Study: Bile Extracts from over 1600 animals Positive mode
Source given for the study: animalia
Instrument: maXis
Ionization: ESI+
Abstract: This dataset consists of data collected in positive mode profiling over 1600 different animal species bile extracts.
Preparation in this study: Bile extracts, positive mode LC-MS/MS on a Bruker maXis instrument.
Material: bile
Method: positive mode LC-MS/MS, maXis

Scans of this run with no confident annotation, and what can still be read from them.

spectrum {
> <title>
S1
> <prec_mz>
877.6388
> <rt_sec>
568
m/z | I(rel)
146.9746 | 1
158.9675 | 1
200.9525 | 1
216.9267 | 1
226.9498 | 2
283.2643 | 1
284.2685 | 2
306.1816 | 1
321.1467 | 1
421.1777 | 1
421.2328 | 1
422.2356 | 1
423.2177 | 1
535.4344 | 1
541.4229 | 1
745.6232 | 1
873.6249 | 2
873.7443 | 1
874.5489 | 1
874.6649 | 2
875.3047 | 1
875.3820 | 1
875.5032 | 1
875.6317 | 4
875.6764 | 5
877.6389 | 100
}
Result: Tentative composition C50H90N2O8P+. Another ion of the same compound would help confirm this.

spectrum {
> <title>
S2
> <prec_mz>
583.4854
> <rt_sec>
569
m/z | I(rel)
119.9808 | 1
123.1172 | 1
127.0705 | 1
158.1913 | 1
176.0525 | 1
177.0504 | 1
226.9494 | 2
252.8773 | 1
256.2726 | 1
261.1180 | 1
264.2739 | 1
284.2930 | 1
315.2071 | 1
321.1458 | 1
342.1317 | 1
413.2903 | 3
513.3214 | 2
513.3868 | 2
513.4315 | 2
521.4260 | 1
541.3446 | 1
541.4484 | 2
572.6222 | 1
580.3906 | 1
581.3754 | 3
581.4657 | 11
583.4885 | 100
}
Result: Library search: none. Formula: undetermined. Low-mass fragments fit 158.1913 C10H24N+, 123.1172 C9H15+.

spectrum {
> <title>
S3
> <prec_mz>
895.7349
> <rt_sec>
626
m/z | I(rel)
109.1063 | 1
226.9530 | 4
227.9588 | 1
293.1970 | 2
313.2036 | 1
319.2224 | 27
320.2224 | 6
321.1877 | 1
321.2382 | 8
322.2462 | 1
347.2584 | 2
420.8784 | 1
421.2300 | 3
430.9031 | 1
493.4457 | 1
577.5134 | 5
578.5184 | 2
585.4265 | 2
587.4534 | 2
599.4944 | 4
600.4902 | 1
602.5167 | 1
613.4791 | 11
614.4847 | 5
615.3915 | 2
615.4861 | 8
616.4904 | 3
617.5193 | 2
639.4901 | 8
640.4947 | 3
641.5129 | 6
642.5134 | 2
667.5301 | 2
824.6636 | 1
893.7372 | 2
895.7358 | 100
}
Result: Tentative composition C55H100NaO7+.
Fragment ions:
293.1970: C14H29O6+
319.2224: C18H32NaO3+
321.1877: C15H29O7+
321.2382: C18H34NaO3+
599.4944: C37H68NaO4+
639.4901: C39H68NaO5+
667.5301: C41H72NaO5+
895.7358: C55H100NaO7+ (precursor)

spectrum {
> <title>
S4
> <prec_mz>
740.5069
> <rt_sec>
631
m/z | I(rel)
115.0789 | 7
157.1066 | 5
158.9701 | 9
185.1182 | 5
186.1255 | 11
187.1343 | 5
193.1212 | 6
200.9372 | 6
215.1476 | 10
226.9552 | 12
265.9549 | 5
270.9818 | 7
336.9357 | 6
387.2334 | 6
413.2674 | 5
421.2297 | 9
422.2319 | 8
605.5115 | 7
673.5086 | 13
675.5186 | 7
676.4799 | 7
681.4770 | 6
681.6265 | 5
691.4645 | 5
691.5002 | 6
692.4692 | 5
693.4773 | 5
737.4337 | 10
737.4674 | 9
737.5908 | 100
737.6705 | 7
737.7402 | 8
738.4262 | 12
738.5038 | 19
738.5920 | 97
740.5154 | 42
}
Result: Tentative composition C39H74NNaO8P+. What was isolated is the M+2 isotope of that ion.

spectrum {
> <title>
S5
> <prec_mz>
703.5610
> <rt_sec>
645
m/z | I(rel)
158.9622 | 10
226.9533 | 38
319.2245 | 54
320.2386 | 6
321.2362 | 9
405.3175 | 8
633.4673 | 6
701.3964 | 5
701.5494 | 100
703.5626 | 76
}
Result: Tentative composition C45H76NaO4+. Another ion of the same compound would help confirm this.

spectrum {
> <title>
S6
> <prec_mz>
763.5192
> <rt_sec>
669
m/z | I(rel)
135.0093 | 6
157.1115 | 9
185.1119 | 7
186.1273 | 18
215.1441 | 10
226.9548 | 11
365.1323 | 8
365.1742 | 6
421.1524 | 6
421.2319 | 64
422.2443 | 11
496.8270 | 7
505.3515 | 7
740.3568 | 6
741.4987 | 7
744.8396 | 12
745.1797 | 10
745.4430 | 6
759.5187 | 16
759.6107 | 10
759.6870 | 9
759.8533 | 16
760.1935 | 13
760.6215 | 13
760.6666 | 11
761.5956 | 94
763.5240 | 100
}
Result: Tentative composition C44H76O8P+. Another ion of the same compound would help confirm this.

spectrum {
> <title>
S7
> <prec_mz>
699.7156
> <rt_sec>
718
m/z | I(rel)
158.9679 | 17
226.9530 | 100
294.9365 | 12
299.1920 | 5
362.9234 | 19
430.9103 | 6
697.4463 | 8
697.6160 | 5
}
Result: Reads as inorganic or metal-containing ion. (p = 0.80)
